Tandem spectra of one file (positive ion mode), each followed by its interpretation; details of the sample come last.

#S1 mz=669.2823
strong (>30%): 549.239 [C28H37O11+] 609.262 [C30H41O13+ (H5NaO2 lost)] 669.283
medium (5-30%): 169.104 227.146 228.150 287.168 [C18H23O3+] 337.109 369.169 [C20H26NaO5+] 429.194 489.215 550.244 610.264 611.264
weak (<5%): 117.072 129.072 131.089 141.072 143.088 [C11H11+] 149.062 170.107 181.101 183.119 185.136 209.136 288.172 309.149 347.190 353.104 353.199 370.173 371.178 490.223 551.242 609.189 667.343
Call: Ion formula probably C30H46NaO15+. This scan alone may not settle the call. Estimated probability 0.67. Eluted at 318 s.

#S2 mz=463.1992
strong (>30%): 463.201
medium (5-30%): 347.113 [C16H20NaO7+] 461.258
weak (<5%): 99.044 99.081 [C6H11O+] 107.087 [C8H11+] 109.105 123.082 125.099 135.080 [C9H11O+] 149.062 [C9H9O2+] 150.065 153.093 [C9H13O2+] 163.112 183.105 191.109 [C12H15O2+] 207.139 [C13H19O2+] 227.138 233.081 234.080 245.075 249.114 [C14H17O4+] 251.126 261.109 [C13H18NaO4+] 271.120 [C13H19O6+] 273.146 277.156 283.029 317.176 341.158 348.116 349.121 361.234 460.262 461.221 461.294
Call: Ion formula probably C22H32NaO9+. Estimated probability 0.50. Eluted at 320 s.

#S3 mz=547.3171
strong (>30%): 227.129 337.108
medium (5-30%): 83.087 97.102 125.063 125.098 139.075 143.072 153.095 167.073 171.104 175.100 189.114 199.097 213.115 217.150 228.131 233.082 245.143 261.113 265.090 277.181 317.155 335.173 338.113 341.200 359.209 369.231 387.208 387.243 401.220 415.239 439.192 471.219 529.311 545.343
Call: Neutral losses: H2O to 529.311. By mass alone: 97.102 C7H13+, 83.087 C6H11+. Eluted at 321 s.

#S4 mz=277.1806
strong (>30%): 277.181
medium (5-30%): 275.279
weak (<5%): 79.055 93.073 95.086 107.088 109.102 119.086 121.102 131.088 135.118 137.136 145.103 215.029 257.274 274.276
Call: Ion formula probably C17H25O3+. This scan alone may not settle the call. Eluted at 321 s.

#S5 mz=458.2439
strong (>30%): 105.034 [C7H5O+] 149.061 [C9H9O2+] 163.077 [C10H11O2+]
medium (5-30%): 81.071 [C6H9+] 93.072 [C7H9+] 97.104 99.045 [C5H7O2+] 107.049 [C7H7O+] 107.087 [C8H11+] 125.098 [C8H13O+] 127.077 [C7H11O2+] 133.101 [C10H13+] 137.060 [C8H9O2+] 150.065 151.110 159.066 [C7H11O4+] 163.041 [C9H7O3+] 163.113 [C11H15O+] 164.082 167.071 [C9H11O3+] 189.116 193.088 215.028 223.078 [C15H11O2+] 227.130 233.076 235.076 [C16H11O2+] 241.085 [C15H13O3+] 243.089 [C11H15O6+] 261.135 [C12H21O6+] 265.086 293.161 [C13H25O7+] 347.109 427.195 [C21H31O9+ (CH5N lost)] 441.224 455.229
Call: Ion formula probably C22H36NO9+. This scan alone may not settle the call. Estimated probability 0.71. Eluted at 323 s.

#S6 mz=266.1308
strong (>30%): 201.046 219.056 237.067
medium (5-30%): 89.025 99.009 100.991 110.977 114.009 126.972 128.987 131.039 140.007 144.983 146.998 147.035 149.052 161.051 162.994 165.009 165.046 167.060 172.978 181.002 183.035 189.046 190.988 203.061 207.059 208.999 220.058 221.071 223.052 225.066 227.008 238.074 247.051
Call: Neutral losses: C3H9N to 207.059. Eluted at 325 s.

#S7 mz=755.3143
strong (>30%): 695.293 755.314 [C34H52NaO17+ (precursor)]
medium (5-30%): 253.161 [C18H21O+] 313.180 455.208 515.225 [C26H36NaO9+] 575.249 [C28H40NaO11+] 635.271 636.273 696.296
weak (<5%): 95.050 [C6H7O+] 135.080 143.087 145.102 157.103 169.102 173.097 183.114 195.117 196.122 228.104 254.159 272.177 279.091 279.133 314.187 335.163 352.089 373.211 395.185 456.212 516.234 576.255 637.276 697.298 698.297
Call: Ion formula probably C34H52NaO17+. Estimated probability 0.67. Eluted at 331 s.

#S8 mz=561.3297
strong (>30%): 125.097 [C8H13O+] 157.087 [C8H13O3+] 171.102 [C9H15O3+] 189.112 [C9H17O4+] 213.113 [C11H17O4+] 227.129 [C12H19O4+] 245.140 [C12H21O5+] 355.214 [C19H31O6+] 373.224 [C19H33O7+] 387.236 [C20H35O7+] 559.231
medium (5-30%): 83.086 [C6H11+] 97.101 [C7H13+] 107.087 [C8H11+] 111.081 [C7H11O+] 129.092 [C7H13O2+] 143.107 [C8H15O2+] 153.094 175.097 [C8H15O4+] 228.132 231.123 [C11H19O5+] 265.089 [C17H13O3+] 279.105 307.099 [C19H15O4+] 320.140 356.216 369.227 [C20H33O6+] 374.224 383.208 [C20H31O7+] 397.223 [C21H33O7+] 401.219 [C20H33O8+] 415.230 [C21H35O8+] 525.310 [C28H45O9+ (2 H2O lost)] 543.314 [C28H47O10+ (H2O lost)] 544.320 559.326
Call: Ion formula probably C28H49O11+. Eluted at 333 s.

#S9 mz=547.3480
strong (>30%): 97.101 [C7H13+] 125.097 [C8H13O+] 171.102 [C9H15O3+] 189.113 [C9H17O4+] 217.144 [C11H21O4+] 227.128 [C12H19O4+] 245.140 [C12H21O5+] 337.105 359.243 [C19H35O6+] 369.228 [C20H33O6+] 387.239 [C20H35O7+] 545.349
medium (5-30%): 83.087 [C6H11+] 107.086 [C8H11+] 126.101 135.080 [C9H11O+] 143.107 [C8H15O2+] 149.059 [C9H9O2+] 153.092 [C9H13O2+] 172.105 190.115 199.134 [C11H19O3+] 228.134 233.080 [C13H13O4+] 261.113 [C15H17O4+] 277.179 [C17H25O3+] 295.191 [C17H27O4+] 307.097 338.109 370.233 371.241 [C20H35O6+] 388.241 511.327 [C28H47O8+ (2 H2O lost)] 529.339 [C28H49O9+ (H2O lost)] 530.346 545.263
Call: Likely formula C28H50O10 ([M+H]+, ion C28H51O10+). This scan alone may not settle the call. Estimated probability 0.76. Eluted at 337 s.

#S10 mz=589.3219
strong (>30%): 189.113 [C9H17O4+] 213.113 [C11H17O4+] 227.128 [C12H19O4+] 383.207 [C20H31O7+] 401.218 [C20H33O8+] 415.232 [C21H35O8+]
medium (5-30%): 83.086 [C6H11+] 97.101 [C7H13+] 111.080 [C7H11O+] 125.097 [C8H13O+] 139.076 [C8H11O2+] 153.091 [C9H13O2+] 157.086 [C8H13O3+] 171.102 [C9H15O3+] 175.097 [C8H15O4+] 228.132 231.122 [C11H19O5+] 245.139 [C12H21O5+] 365.195 [C20H29O6+] 379.213 [C21H31O6+] 384.213 397.223 [C21H33O7+] 398.222 402.221 416.237 535.291 [C29H43O9+ (3 H2O lost)] 553.302 [C29H45O10+ (2 H2O lost)] 554.305 571.311 [C29H47O11+ (H2O lost)] 572.312
weak (<5%): 143.108 [C8H15O2+] 172.105 190.115 214.114 536.293 575.281
Call: Ion formula probably C29H49O12+. Eluted at 338 s.

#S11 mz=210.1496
strong (>30%): 105.034 [C7H5O+] 149.061
medium (5-30%): 94.067 [C6H8N+] 95.049 [C6H7O+] 106.038 107.074 150.063 164.144 [C11H18N+ (CH2O2 lost)] 210.149 [C12H20NO2+ (precursor)]
weak (<5%): 77.039 81.071 93.071 108.082 133.099 140.070 149.025
Call: Ion formula probably C12H20NO2+. Estimated probability 0.85. Eluted at 340 s.

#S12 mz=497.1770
strong (>30%): 497.177 [C25H30NaO9+ (precursor)]
medium (5-30%): 129.052 [C4H10NaO3+] 233.078 [C11H14NaO4+] 277.068 [C12H14NaO6+] 381.094 [C19H18NaO7+]
weak (<5%): 105.034 109.100 135.118 149.060 [C9H9O2+] 150.064 157.087 163.074 165.128 167.105 215.024 234.081 261.108 [C13H18NaO4+] 262.111 267.053 278.071 285.064 375.139 [C18H24NaO7+] 382.098 383.096
Call: Likely formula C25H30O9 ([M+Na]+, ion C25H30NaO9+). Likely class: Benzene and substituted derivatives. Estimated probability 0.90. Eluted at 342 s.

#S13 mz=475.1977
strong (>30%): 105.033 [C7H5O+] 149.060 [C9H9O2+] 163.075 [C10H11O2+]
medium (5-30%): 149.023 [C8H5O3+] 150.064 153.090 [C9H13O2+] 161.036 164.078 233.075 253.084 [C16H13O3+] 257.100 [C12H17O6+] 261.109 267.157 [C15H23O4+] 275.123 355.167 361.126 [C19H21O7+] 415.186 416.188 473.251
weak (<5%): 81.071 105.069 106.038 109.100 125.098 [C8H13O+] 133.066 [C9H9O+] 137.059 [C8H9O2+] 145.101 [C11H13+] 151.112 [C10H15O+] 159.068 173.132 [C13H17+] 183.102 193.086 [C11H13O3+] 229.076 262.109 299.100 356.168
Call: Likely formula C25H30O9 ([M+H]+, ion C25H31O9+). Another ion of the same compound would help confirm this. Estimated probability 0.84. Eluted at 342 s.

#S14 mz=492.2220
strong (>30%): 105.034 [C7H5O+] 149.022 [C8H5O3+] 149.060 [C9H9O2+] 163.075 [C10H11O2+] 277.068 [C14H13O6+]
medium (5-30%): 129.050 145.101 [C11H13+] 150.063 151.071 153.088 164.079 193.086 [C11H13O3+] 233.077 249.113 [C14H17O4+] 261.103 295.116 [C15H19O6+] 375.140 381.094 489.243 489.283 490.289
weak (<5%): 89.061 [C4H9O2+] 106.037 109.102 121.098 125.096 [C8H13O+] 149.133 [C11H17+] 163.115 165.084 245.065 [C10H13O7+] 303.147 305.136 [C17H21O5+] 349.190
Call: Likely formula C25H30O9 ([M+NH4]+, ion C25H34NO9+). Likely class: Benzene and substituted derivatives. Another ion of the same compound would help confirm this. Estimated probability 0.84. Eluted at 343 s.

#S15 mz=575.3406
strong (>30%): 125.096 [C8H13O+] 171.101 [C9H15O3+] 189.112 [C9H17O4+] 227.127 [C12H19O4+] 245.138 [C12H21O5+] 369.227 [C20H33O6+] 387.237 [C20H35O7+]
medium (5-30%): 83.086 [C6H11+] 97.101 [C7H13+] 107.085 [C8H11+] 143.107 [C8H15O2+] 153.091 [C9H13O2+] 190.115 228.131 246.142 261.109 277.178 [C17H25O3+] 295.190 [C17H27O4+] 337.104 338.107 365.135 370.229 388.240 397.221 [C21H33O7+] 415.232 [C21H35O8+] 416.233 539.319 [C29H47O9+ (2 H2O lost)] 540.324 557.331 [C29H49O10+ (H2O lost)] 558.332
weak (<5%): 126.099 135.080 [C9H11O+] 172.104 199.134 398.226 399.237
Call: Ion formula probably C29H51O11+. Eluted at 344 s.

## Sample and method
Organism: Homo sapiens
Mass spectrometer: maXis
Preparation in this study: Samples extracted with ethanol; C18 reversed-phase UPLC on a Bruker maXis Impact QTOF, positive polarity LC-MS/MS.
Method: C18 RP-UPLC maXis Impact positive mode
Clinical group: healthy late preterm infant
Material: oral cavity swab
